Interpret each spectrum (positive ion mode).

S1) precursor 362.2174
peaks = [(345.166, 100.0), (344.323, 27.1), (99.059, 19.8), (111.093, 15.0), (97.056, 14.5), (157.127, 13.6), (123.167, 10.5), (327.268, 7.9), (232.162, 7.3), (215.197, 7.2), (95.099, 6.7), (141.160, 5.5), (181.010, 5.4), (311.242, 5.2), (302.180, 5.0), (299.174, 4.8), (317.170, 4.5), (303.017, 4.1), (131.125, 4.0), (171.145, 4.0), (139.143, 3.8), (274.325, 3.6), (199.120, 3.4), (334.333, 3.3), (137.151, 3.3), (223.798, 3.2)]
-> Composition C17H32NO7+; not identified further. A better scan would help confirm this. Some main peaks are unassigned, so the spectrum may be mixed. RT = 6.0 min

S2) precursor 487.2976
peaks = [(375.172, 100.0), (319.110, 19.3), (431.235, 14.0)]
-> Peaks explained: 375.172 C21H28O4P+, 319.110 C17H20O4P+. Tentatively CC(C)(C)c1cc2c(c(C(C)(C)C)c1)OP(=O)(O)Oc1c(cc(C(C)(C)C)cc1C(C)(C)C)C2 (C29H43O4P, [M+H]+). Likely class: Organic phosphoric acids and derivatives. Confidence 0.54. RT = 5.8 min.
Possible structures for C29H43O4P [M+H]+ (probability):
  CC(C)(C)c1cc2c(c(C(C)(C)C)c1)OP(=O)(O)Oc1c(cc(C(C)(C)C)cc1C(C)(C)C)C2 0.54
  CC(C)(C)c1ccc2c(C(C)(C)C)c1Cc1c(C(C)(C)C)ccc(c1C(C)(C)C)OP(=O)(O)O2 0.04
  COP1(=O)Oc2c(cc(C(C)(C)C)cc2C(C)(C)C)-c2cc(C(C)(C)C)cc(C(C)(C)C)c2O1 0.04
  CC(C)(C)c1cc2c(c(C(C)(C)C)c1)Cc1c(cc(C(C)(C)C)cc1C(C)(C)C)OP(=O)(O)O2 0.04
  other 0.34

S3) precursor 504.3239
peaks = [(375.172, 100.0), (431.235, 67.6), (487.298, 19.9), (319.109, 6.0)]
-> Fragments: 487.298 C29H44O4P+, 431.235 C25H36O4P+, 375.172 C21H28O4P+, 319.109 C17H20O4P+. Tentative composition C29H47NO4P+. Confidence 0.59. RT = 5.7 min.
Possible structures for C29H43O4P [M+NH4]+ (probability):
  CC(C)(C)c1cc2c(c(C(C)(C)C)c1)OP(=O)(O)Oc1c(cc(C(C)(C)C)cc1C(C)(C)C)C2 0.47
  other 0.53

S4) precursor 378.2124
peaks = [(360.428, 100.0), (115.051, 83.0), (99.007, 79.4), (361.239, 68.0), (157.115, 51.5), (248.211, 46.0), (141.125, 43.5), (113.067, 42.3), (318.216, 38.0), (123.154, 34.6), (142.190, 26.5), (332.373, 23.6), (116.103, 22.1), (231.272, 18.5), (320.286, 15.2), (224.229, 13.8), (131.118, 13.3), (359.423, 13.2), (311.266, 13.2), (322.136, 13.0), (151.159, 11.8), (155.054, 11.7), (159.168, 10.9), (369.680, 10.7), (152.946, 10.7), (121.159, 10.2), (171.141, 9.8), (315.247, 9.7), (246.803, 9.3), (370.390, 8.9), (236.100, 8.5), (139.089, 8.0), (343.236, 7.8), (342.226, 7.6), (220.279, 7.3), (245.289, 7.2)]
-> Low-mass fragments fit 131.118 C6H15N2O+, 115.051 C4H7N2O2+. RT = 5.9 min

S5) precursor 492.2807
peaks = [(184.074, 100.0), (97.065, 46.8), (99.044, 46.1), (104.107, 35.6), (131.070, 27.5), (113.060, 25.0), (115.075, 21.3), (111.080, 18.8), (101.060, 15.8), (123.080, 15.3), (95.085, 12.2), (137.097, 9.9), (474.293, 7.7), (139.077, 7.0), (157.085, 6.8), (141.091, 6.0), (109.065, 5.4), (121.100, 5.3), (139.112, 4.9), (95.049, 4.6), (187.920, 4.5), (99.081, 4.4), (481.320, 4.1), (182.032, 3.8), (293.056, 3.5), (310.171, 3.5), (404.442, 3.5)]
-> Low-mass fragments fit 131.070 C6H11O3+, 113.060 C6H9O2+, 104.107 C5H14NO+, 99.044 C5H7O2+, 97.065 C6H9O+. RT = 5.8 min

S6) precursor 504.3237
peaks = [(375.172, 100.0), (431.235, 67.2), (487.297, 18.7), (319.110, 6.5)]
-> Main product ions: 487.297 C29H44O4P+, 431.235 C25H36O4P+, 375.172 C21H28O4P+, 319.110 C17H20O4P+. Tentative composition C29H47NO4P+. Confidence 0.59. RT = 5.8 min.
Possible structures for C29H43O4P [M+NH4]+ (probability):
  CC(C)(C)c1cc2c(c(C(C)(C)C)c1)OP(=O)(O)Oc1c(cc(C(C)(C)C)cc1C(C)(C)C)C2 0.47
  other 0.53

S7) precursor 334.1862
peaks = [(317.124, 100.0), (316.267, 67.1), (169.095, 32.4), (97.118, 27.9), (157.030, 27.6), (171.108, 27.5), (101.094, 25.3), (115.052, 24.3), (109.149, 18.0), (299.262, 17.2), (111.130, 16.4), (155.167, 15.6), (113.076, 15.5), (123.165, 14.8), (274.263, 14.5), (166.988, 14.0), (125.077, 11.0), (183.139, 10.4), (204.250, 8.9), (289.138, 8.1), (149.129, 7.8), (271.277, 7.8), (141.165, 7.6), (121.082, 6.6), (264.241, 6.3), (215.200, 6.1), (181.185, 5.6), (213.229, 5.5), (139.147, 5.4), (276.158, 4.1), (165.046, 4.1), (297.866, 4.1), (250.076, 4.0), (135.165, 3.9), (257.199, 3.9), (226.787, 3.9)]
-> Tentative composition C15H28NO7+. A better scan would help confirm this. RT = 5.8 min

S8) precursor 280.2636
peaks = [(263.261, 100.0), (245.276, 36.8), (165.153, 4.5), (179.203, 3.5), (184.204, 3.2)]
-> Tentatively the lipid FA 18:2 amide (C18H33NO, [M+H]+). A better scan would help confirm this. Confidence 0.68. RT = 6.0 min

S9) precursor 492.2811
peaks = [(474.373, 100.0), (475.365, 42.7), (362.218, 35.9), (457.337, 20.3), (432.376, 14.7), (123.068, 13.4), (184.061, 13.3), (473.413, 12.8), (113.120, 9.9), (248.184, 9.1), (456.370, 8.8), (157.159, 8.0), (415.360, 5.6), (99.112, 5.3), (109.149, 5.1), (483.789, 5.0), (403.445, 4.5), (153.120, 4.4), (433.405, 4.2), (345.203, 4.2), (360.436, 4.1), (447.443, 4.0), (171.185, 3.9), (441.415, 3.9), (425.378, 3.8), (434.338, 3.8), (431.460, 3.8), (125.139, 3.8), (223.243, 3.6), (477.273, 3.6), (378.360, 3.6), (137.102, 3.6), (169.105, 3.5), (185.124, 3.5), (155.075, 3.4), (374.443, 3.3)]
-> Tentative composition C23H42NO10+. A better scan would help confirm this. RT = 5.7 min

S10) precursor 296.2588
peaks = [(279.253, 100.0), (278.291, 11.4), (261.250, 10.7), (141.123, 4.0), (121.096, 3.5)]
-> Tentative composition C18H34NO2+. A better scan would help confirm this. RT = 5.9 min

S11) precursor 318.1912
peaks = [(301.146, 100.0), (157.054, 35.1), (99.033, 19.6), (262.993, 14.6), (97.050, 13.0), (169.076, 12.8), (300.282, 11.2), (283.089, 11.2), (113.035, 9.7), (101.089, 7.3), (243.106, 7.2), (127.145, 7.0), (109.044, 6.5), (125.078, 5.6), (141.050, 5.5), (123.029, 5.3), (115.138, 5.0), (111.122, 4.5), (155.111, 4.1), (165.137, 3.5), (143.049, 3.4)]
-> Composition C15H28NO6+; not identified further. A better scan would help confirm this. RT = 5.8 min

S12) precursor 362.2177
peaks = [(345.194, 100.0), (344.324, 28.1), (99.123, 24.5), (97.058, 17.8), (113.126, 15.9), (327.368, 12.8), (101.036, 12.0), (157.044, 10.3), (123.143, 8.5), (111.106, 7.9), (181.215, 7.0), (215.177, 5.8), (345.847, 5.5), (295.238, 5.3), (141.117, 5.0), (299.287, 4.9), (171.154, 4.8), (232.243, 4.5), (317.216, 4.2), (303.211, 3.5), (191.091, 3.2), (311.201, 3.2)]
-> Composition C17H32NO7+; not identified further. A better scan would help confirm this. RT = 5.7 min

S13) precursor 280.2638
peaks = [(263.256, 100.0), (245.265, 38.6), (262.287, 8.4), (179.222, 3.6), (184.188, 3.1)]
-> Composition C18H34NO+; not identified further. A better scan would help confirm this. Some main peaks are unassigned, so the spectrum may be mixed. RT = 5.7 min

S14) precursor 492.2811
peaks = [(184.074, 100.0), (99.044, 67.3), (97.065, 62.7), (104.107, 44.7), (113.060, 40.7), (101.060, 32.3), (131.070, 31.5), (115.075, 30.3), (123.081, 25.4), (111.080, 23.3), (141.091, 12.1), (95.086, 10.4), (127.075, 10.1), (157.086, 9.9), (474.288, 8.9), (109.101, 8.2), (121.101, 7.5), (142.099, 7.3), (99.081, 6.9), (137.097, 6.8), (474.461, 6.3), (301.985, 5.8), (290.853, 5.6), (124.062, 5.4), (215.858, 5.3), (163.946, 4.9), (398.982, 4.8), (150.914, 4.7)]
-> Low-mass fragments fit 131.070 C6H11O3+, 113.060 C6H9O2+, 104.107 C5H14NO+, 101.060 C5H9O2+, 97.065 C6H9O+. RT = 5.7 min

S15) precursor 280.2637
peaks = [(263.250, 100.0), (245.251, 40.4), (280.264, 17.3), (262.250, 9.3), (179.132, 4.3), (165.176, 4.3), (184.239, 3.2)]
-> Composition C18H34NO+; not identified further. A better scan would help confirm this. Some main peaks are unassigned, so the spectrum may be mixed. RT = 5.9 min

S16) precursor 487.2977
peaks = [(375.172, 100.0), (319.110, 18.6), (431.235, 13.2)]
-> Assigned ions: 375.172 C21H28O4P+, 319.110 C17H20O4P+. Tentatively CC(C)(C)c1cc2c(c(C(C)(C)C)c1)OP(=O)(O)Oc1c(cc(C(C)(C)C)cc1C(C)(C)C)C2 (C29H43O4P, [M+H]+). Likely class: Organic phosphoric acids and derivatives. Confidence 0.54. RT = 5.9 min.
Possible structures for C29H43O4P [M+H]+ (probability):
  CC(C)(C)c1cc2c(c(C(C)(C)C)c1)OP(=O)(O)Oc1c(cc(C(C)(C)C)cc1C(C)(C)C)C2 0.54
  CC(C)(C)c1ccc2c(C(C)(C)C)c1Cc1c(C(C)(C)C)ccc(c1C(C)(C)C)OP(=O)(O)O2 0.04
  COP1(=O)Oc2c(cc(C(C)(C)C)cc2C(C)(C)C)-c2cc(C(C)(C)C)cc(C(C)(C)C)c2O1 0.04
  CC(C)(C)c1cc2c(c(C(C)(C)C)c1)Cc1c(cc(C(C)(C)C)cc1C(C)(C)C)OP(=O)(O)O2 0.04
  other 0.34

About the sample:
Source: Homo sapiens
Mass spectrometer: LTQ Velos ETD
Preparation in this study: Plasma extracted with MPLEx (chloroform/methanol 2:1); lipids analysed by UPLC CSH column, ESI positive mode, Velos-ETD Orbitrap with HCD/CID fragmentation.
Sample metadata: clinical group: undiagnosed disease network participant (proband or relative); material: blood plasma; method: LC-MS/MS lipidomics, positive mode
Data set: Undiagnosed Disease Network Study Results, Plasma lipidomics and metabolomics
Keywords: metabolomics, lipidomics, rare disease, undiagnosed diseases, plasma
